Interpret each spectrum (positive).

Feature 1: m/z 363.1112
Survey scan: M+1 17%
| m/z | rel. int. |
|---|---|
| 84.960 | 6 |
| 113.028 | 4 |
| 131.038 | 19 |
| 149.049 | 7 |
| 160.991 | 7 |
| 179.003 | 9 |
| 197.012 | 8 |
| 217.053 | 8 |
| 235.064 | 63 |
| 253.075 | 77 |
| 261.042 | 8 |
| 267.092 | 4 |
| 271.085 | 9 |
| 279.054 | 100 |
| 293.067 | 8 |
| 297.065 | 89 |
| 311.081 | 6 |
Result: Reads as metal adduct ion. RT = 14.4 min Collision energy 32.

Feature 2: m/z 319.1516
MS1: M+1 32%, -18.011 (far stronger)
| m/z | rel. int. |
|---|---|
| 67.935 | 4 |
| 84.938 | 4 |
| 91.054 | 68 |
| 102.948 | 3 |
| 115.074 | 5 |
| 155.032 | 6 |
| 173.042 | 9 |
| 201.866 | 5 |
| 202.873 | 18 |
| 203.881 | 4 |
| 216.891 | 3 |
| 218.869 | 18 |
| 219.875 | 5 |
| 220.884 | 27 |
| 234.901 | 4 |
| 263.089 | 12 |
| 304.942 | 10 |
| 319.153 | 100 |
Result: Losses from the precursor: C4H8 to 263.089. Low-mass fragments fit 91.054 C7H7+. Often a marker: 91.054 (benzyl or tropylium); isomers are possible. No confident formula. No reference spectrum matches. RT = 14.3 min Collision energy 32.

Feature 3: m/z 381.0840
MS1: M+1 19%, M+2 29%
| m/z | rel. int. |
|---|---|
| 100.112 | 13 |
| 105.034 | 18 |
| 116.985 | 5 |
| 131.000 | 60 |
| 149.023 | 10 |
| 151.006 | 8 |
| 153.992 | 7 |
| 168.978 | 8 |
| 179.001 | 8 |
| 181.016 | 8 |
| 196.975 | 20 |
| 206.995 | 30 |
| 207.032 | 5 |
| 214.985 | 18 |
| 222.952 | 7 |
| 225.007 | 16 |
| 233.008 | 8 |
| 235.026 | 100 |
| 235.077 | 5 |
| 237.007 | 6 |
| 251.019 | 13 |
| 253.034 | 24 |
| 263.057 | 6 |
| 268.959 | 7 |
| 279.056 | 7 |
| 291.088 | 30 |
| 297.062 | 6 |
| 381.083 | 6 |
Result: Losses from the precursor: C6H10O4 to 235.026. Low-mass fragments fit 100.112 C6H14N+. No confident formula. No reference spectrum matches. RT = 14.4 min Collision energy 32.

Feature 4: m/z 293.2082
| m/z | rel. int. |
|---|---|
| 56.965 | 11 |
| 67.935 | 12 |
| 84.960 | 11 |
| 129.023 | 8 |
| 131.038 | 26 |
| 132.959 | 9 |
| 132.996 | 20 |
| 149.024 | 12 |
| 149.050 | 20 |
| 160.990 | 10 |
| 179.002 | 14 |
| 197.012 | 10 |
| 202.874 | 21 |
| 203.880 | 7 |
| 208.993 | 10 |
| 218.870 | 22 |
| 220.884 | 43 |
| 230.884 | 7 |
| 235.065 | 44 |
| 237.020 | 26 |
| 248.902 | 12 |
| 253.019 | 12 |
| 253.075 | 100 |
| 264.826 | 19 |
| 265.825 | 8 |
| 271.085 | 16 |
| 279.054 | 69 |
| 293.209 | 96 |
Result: Reads as inorganic or metal-containing ion. A better scan would help confirm this. The spectrum may be mixed. RT = 14.4 min Collision energy 32.

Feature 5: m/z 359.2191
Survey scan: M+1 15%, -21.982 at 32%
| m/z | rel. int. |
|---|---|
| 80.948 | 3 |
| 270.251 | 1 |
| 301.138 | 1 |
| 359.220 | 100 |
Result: Tentative composition C20H32NaO4+. This ion alone may not settle the call. RT = 14.4 min Collision energy 32.

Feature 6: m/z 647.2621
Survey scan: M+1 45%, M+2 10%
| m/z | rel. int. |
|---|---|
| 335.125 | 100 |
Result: Tentative composition C38H40NaO8+. A better scan would help confirm this. RT = 14.3 min Collision energy 32.
Peak formulas, by exact mass: 335.125 C19H20NaO4+

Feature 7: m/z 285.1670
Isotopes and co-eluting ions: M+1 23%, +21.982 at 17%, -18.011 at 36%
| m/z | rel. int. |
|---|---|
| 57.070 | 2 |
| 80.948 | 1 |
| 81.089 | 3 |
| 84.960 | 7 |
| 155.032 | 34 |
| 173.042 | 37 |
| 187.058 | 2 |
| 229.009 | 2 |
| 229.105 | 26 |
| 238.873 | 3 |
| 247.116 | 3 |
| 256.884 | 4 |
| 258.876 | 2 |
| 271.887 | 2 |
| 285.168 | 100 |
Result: Losses from the precursor: C4H8 to 229.105. Low-mass fragments fit 57.070 C4H9+. No confident formula. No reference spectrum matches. RT = 14.4 min Collision energy 32.

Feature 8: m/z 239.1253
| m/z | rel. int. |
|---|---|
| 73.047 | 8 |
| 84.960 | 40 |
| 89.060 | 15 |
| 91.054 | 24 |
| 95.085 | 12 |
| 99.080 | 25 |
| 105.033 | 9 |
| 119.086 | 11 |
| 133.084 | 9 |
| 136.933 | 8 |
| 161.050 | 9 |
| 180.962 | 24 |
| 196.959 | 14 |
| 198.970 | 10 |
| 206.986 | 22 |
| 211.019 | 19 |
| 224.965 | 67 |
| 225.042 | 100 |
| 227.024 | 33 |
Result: Reads as metal adduct ion. The spectrum may be mixed. RT = 14.4 min Collision energy 32.

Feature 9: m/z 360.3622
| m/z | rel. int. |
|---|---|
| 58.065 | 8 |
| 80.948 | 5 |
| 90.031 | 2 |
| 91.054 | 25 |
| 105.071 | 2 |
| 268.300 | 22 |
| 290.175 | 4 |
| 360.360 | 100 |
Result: Tentative formulas, best first: C25H46N+ 0.75. If C25H46N+: fragment formulas: 268.300 C18H38N+, 91.054 C7H7+, 58.065 C3H8N+. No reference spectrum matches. RT = 14.4 min Collision energy 32.

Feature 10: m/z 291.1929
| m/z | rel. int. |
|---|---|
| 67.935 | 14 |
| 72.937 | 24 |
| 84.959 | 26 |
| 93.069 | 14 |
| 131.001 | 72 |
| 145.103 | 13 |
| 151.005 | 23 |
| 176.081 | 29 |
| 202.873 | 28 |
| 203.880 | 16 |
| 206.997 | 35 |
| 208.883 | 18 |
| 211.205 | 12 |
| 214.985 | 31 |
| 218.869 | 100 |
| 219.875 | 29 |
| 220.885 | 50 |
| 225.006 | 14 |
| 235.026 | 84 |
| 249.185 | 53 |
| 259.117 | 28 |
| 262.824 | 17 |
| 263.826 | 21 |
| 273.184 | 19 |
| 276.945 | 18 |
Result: Ion formula C16H28NaO3+; adduct and structure open. This ion alone may not settle the call. The spectrum may be mixed. RT = 14.4 min Collision energy 32.

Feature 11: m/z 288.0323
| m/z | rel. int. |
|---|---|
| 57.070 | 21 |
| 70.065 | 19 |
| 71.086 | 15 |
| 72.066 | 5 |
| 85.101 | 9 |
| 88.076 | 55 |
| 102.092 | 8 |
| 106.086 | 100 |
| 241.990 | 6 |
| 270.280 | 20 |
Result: Low-mass fragments fit 85.101 C6H13+, 71.086 C5H11+, 70.065 C4H8N+, 57.070 C4H9+. Often a marker: 70.065 (proline immonium); isomers are possible. No confident formula. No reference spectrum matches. The spectrum may be mixed. RT = 14.4 min Collision energy 32.

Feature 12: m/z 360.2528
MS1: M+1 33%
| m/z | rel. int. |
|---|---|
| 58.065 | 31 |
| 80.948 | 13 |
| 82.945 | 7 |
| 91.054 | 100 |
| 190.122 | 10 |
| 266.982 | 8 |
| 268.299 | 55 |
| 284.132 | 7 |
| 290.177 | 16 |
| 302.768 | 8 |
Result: Low-mass fragments fit 91.054 C7H7+, 58.065 C3H8N+. Often a marker: 91.054 (benzyl or tropylium); isomers are possible. No confident formula. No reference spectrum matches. RT = 14.4 min Collision energy 32.

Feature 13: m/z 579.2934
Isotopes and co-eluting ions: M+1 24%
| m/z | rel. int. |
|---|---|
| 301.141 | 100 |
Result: Tentative composition C32H44NaO8+. A better scan would help confirm this. RT = 14.4 min Collision energy 32.
Peak formulas, by exact mass: 301.141 C16H22NaO4+

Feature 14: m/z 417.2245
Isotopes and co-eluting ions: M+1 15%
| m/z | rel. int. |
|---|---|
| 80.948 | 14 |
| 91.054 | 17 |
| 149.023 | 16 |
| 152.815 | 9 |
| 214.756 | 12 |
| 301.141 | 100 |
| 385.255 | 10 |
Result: Likely formula C22H34O6 ([M+Na]+, ion C22H34NaO6+). RT = 14.4 min Collision energy 32.
Peak formulas, by exact mass: 301.141 C16H22NaO4+ (C6H12O2 lost); 149.023 C8H5O3+; 91.054 C7H7+

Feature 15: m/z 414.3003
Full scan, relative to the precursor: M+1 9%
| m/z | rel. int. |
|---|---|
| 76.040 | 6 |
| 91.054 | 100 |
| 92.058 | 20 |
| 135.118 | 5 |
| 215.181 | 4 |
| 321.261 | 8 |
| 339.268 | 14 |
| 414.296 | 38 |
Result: Tentatively glycodeoxycholic acid, CC(CCC(=O)NCC(=O)O)C1CCC2C3CCC4CC(O)CCC4(C)C3CC(O)C12C (C26H43NO5, [M+H-2H2O]+). RT = 14.3 min Collision energy 32.
Peak formulas, by exact mass: 414.296 precursor; 339.268 C24H35O+ (C2H5NO2 lost); 135.118 C10H15+; 91.054 C7H7+; 76.040 C2H6NO2+
Ranked candidates: glycodeoxycholic acid, CC(CCC(=O)NCC(=O)O)C1CCC2C3CCC4CC(O)CCC4(C)C3CC(O)C12C as [M+H-2H2O]+ 0.53; Glycoursodeoxycholic acid, CC(CCC(=O)NCC(=O)O)C1CCC2C3C(O)CC4CC(O)CCC4(C)C3CCC12C as [M+H-2H2O]+ 0.05; CC(CCC(=O)NCC(=O)O)C1CCC2C3CC=C4CC(O)CCC4(C)C3CCC12C as [M+H-H2O]+ 0.04; something else 0.38

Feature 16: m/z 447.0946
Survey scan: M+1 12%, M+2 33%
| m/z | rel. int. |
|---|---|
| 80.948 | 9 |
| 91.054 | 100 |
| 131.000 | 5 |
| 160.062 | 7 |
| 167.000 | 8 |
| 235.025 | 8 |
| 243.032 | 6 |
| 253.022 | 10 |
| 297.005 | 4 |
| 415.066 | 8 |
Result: Low-mass fragments fit 160.062 C7H6N5+, 91.054 C7H7+. Often a marker: 91.054 (benzyl or tropylium); isomers are possible. No confident formula. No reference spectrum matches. RT = 14.3 min Collision energy 32.

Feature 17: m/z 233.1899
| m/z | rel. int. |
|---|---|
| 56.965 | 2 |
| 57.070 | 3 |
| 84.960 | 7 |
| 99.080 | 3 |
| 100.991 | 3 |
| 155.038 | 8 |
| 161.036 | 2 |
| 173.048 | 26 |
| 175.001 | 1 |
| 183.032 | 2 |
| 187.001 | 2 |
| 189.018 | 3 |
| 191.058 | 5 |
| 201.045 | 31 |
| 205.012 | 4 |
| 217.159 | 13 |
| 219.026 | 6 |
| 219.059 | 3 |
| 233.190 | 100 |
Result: Tentative composition C16H25O+. The call may need more than this one scan. The spectrum may be mixed. RT = 14.4 min Collision energy 32.

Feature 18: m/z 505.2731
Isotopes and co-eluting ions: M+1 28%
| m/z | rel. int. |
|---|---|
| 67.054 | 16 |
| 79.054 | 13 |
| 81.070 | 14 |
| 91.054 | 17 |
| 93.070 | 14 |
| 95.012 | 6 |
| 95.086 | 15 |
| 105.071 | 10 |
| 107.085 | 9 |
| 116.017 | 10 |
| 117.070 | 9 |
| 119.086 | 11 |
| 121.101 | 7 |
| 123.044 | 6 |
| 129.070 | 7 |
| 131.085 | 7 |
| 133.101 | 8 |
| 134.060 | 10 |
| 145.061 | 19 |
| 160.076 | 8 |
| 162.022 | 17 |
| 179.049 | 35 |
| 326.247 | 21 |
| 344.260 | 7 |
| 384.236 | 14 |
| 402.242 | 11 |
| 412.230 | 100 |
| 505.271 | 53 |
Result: Tentative formulas, best first: C27H41N2O5S+ 0.65. If C27H41N2O5S+: assigned ions: 412.230 C25H34NO2S+, 402.242 C27H32NO2+, 384.236 C24H34NOS+, 344.260 C22H34NO2+, 326.247 C22H32NO+, 162.022 C5H8NO3S+, 160.076 C10H10NO+, 145.061 C5H9N2O3+, 134.060 C8H8NO+, 133.101 C10H13+, 131.085 C10H11+, 129.070 C10H9+, 123.044 C7H7O2+, 121.101 C9H13+, 119.086 C9H11+, 117.070 C9H9+, 116.017 C4H6NOS+, 107.085 C8H11+, 105.071 C8H9+, 95.086 C7H11+, 95.012 C5H3O2+, 93.070 C7H9+, 91.054 C7H7+, 81.070 C6H9+, 79.054 C6H7+, 67.054 C5H7+. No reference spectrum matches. RT = 14.4 min Collision energy 32.

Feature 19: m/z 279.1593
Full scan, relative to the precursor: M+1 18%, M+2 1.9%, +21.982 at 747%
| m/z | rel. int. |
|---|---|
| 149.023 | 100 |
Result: Tentatively Dibutyl phthalate, CCCCOC(=O)c1ccccc1C(=O)OCCCC or a related isomer (C16H22O4, [M+H]+). Likely class: Benzene and substituted derivatives. RT = 14.4 min Collision energy 32.
Peak formulas, by exact mass: 149.023 C8H5O3+ (C8H18O lost)
Ranked candidates for C16H22O4 [M+H]+: Dibutyl phthalate, CCCCOC(=O)c1ccccc1C(=O)OCCCC 0.48; Diisobutyl phthalate, CC(C)COC(=O)c1ccccc1C(=O)OCC(C)C 0.10; Octyl hydrogen phthalate, CCCCCCCCOC(=O)c1ccccc1C(=O)O 0.06; Butyl isobutyl phthalate, CCCCOC(=O)c1ccccc1C(=O)OCC(C)C 0.05; something else 0.31

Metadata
Organism or sample type: Homo sapiens
MS platform: Thermo Q Exactive HF-X Orbitrap
Birth outcome: Not-live birth
Clinical group: low semen quality
Material: seminal plasma
Sample: seminal quality: LSQ; chromatography: Reversed phase; Acquity UPLC HSS T3 C18 (100 x 2.1mm, 1.8um)
Dataset: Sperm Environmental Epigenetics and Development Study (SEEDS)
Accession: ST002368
